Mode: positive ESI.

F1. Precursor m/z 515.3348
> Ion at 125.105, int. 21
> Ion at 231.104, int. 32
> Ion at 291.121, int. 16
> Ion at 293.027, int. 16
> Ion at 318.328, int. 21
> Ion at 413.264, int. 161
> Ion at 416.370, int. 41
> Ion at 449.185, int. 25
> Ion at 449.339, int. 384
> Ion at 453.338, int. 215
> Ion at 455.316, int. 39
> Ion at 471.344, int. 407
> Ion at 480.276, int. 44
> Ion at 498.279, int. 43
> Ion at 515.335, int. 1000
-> Tentative composition C29H48NaO6+. RT 3.6 min.
Peak assignments: 413.264 = C24H38NaO4+ (C5H10O2 lost); 453.338 = C28H46NaO3+ (CH2O3 lost); 471.344 = C28H48NaO4+ (CO2 lost); 515.335 = precursor

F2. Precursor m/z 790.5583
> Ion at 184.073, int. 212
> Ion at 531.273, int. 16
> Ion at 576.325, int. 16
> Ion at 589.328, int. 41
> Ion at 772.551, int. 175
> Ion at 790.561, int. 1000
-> Ion C42H81NO10P+, likely [M+H]+ of C42H80NO10P; structure open. Class: Glycerophospholipids. RT 3.6 min.
Peak assignments: 184.073 = C5H15NO4P+; 576.325 = C28H51NO9P+; 772.551 = C42H79NO9P+ (H2O lost); 790.561 = precursor

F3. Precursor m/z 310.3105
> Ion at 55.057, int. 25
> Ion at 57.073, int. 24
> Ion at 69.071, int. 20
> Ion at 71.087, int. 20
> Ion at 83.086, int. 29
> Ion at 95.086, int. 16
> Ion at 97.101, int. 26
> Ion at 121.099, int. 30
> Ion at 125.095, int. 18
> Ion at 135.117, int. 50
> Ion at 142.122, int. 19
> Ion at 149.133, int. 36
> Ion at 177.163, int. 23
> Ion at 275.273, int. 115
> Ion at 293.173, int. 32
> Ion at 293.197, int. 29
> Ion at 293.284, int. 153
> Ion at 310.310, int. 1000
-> Tentatively the lipid FA 20:1 amide (C20H39NO, [M+H]+). RT 3.6 min.
Peak assignments: 83.086 = C6H11+; 95.086 = C7H11+; 97.101 = C7H13+; 125.095 = C8H13O+ (C12H27N lost); 135.117 = C10H15+ (C10H25NO lost); 142.122 = C8H16NO+ (C12H24 lost); 149.133 = C11H17+ (C9H23NO lost); 275.273 = C20H35+ (H2O + NH3 lost); 293.284 = C20H37O+ (NH3 lost); 310.310 = precursor

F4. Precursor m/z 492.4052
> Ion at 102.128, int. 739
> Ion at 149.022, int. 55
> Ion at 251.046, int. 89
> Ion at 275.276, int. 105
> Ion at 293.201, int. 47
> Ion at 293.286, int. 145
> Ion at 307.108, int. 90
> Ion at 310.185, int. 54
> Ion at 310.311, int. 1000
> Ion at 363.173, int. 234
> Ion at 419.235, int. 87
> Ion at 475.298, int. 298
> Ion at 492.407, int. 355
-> Tentative composition C30H54NO4+. This scan alone may not settle the call. RT 3.6 min.
Peak assignments: 102.128 = C6H16N+; 275.276 = C20H35+; 293.286 = C20H37O+ (C10H17NO3 lost); 310.311 = C20H40NO+ (C10H14O3 lost); 492.407 = precursor

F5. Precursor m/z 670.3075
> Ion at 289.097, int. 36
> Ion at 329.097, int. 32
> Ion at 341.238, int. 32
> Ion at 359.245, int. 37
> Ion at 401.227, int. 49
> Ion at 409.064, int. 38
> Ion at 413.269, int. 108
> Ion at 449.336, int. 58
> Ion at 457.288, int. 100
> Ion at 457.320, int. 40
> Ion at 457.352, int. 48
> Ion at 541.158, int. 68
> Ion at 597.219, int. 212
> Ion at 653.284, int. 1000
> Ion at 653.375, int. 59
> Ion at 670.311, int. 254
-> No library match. Tentative formulas, best first: C32H48NO14+, score 0.57. Top candidate: [M+NH4]+ of C32H44O14. If C32H48NO14+: main product ions: 653.284 C32H45O14+, 597.219 C28H37O14+, 541.158 C24H29O14+, 413.269 C26H37O4+. Precursor loses NH3 to 653.284. RT 3.7 min.

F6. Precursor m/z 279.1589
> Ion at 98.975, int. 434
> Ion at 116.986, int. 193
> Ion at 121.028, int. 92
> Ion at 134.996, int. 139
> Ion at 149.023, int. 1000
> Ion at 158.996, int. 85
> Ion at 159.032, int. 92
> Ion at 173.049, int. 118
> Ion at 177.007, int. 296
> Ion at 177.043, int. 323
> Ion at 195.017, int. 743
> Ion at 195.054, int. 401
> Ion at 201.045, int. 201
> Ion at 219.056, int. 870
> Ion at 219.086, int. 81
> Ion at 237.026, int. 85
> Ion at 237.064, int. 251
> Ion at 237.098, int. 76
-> Ion C16H23O4+, likely [M+H]+ of C16H22O4; structure open. Much of the strong signal is not assigned to this ion. RT 3.8 min.

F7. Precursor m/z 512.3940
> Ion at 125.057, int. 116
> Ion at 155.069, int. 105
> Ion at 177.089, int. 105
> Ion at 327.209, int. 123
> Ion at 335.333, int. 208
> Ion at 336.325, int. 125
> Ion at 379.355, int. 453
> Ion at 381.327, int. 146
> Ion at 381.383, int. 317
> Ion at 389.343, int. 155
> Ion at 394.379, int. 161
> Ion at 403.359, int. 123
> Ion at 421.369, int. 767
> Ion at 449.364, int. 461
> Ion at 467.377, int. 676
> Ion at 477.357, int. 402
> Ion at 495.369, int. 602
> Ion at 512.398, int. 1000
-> Ion C29H54NO6+, likely [M+NH4]+ of C29H50O6; structure open. RT 3.9 min.
Peak assignments: 335.333 = C23H43O+ (C6H11NO5 lost); 336.325 = C22H42NO+ (C7H12O5 lost); 379.355 = C25H47O2+ (C4H7NO4 lost); 389.343 = C26H45O2+ (C3H9NO4 lost); 403.359 = C27H47O2+ (C2H7NO4 lost); 421.369 = C27H49O3+ (C2H5NO3 lost); 449.364 = C28H49O4+ (CH5NO2 lost); 467.377 = C28H51O5+ (CH3NO lost); 477.357 = C29H49O5+ (H2O + NH3 lost); 495.369 = C29H51O6+ (NH3 lost); 512.398 = precursor

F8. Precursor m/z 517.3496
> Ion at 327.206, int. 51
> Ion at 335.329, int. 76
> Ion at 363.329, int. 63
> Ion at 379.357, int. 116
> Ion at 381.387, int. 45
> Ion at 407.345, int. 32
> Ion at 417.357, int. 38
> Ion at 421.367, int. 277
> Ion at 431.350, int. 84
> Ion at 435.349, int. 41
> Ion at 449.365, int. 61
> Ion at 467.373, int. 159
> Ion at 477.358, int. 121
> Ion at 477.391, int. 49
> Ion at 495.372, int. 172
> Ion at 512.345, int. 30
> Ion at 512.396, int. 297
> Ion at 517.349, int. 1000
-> Composition C29H50NaO6+; not identified further. Another ion of the same compound would help confirm this. RT 3.9 min.

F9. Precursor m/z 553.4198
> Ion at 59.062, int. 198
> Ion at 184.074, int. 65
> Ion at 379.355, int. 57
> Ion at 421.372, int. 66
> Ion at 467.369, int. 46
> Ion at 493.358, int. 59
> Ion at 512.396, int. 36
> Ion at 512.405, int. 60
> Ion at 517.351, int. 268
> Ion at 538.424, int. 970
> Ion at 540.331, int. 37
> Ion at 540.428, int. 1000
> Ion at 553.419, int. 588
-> Tentative composition C31H57N2O6+. Another ion of the same compound would help confirm this. Much of the strong signal is not assigned to this ion. RT 3.9 min.

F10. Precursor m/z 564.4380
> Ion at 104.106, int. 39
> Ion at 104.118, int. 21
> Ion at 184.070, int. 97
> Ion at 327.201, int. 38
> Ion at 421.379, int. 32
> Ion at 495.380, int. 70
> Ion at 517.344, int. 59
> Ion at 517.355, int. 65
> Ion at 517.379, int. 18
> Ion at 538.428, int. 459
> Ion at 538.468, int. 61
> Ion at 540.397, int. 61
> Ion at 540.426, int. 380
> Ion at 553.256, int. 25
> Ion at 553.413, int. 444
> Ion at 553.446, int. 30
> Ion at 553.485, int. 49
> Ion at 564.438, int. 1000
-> Tentative composition C30H63NO6P+. RT 3.9 min.

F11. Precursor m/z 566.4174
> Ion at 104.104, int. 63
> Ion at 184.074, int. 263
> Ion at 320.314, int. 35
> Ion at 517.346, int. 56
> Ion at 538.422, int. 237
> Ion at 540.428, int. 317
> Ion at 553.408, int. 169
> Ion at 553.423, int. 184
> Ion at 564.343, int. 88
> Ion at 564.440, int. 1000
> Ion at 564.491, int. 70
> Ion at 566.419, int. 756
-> Tentative composition C29H61NO7P+. Much of the strong signal is not assigned to this ion. RT 3.9 min.

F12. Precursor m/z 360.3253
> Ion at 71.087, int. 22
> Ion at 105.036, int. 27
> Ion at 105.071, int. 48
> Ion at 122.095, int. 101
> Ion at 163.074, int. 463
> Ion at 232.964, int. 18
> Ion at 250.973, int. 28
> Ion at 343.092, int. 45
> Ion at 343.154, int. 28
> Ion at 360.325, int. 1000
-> Composition C24H42NO+; not identified further. RT 3.9 min.

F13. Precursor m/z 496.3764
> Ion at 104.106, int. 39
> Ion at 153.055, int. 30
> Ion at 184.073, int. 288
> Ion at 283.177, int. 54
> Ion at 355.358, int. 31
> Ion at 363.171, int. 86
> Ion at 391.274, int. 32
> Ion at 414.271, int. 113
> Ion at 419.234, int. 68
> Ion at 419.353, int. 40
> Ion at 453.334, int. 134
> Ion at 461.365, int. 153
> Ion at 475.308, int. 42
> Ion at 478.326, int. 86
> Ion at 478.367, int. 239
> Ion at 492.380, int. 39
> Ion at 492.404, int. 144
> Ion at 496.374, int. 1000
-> Tentative composition C25H55NO6P+. Class: Glycerophospholipids. RT 3.9 min.
Peak assignments: 153.055 = C8H9O3+; 184.073 = C5H15NO4P+; 355.358 = C23H47O2+ (C2H8NO4P lost); 453.334 = C23H50O6P+ (C2H5N lost); 478.367 = C25H53NO5P+ (H2O lost); 496.374 = precursor

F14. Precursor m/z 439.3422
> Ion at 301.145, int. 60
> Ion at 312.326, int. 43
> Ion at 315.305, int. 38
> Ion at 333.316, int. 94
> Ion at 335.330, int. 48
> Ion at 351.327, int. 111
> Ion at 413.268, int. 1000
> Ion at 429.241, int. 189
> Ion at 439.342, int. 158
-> Composition C26H47O5+; not identified further. Another ion of the same compound would help confirm this. Much of the strong signal is not assigned to this ion. RT 4.0 min.

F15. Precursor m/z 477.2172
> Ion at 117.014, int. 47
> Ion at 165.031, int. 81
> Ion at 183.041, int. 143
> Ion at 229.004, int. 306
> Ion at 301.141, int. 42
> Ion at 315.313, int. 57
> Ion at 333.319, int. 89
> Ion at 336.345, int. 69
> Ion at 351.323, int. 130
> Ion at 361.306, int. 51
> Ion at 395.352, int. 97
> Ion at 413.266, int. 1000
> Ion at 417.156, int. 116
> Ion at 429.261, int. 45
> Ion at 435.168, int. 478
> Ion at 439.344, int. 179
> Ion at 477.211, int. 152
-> Tentative composition C22H39O7P2+. This scan alone may not settle the call. RT 4.0 min.

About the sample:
Source: Mus musculus
Study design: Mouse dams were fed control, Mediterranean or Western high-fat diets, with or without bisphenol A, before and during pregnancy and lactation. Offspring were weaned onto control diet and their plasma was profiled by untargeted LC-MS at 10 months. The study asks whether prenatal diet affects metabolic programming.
Treatment: maternal Mediterranean high-fat diet, no BPA
Time: 10 months
Material: plasma
Title: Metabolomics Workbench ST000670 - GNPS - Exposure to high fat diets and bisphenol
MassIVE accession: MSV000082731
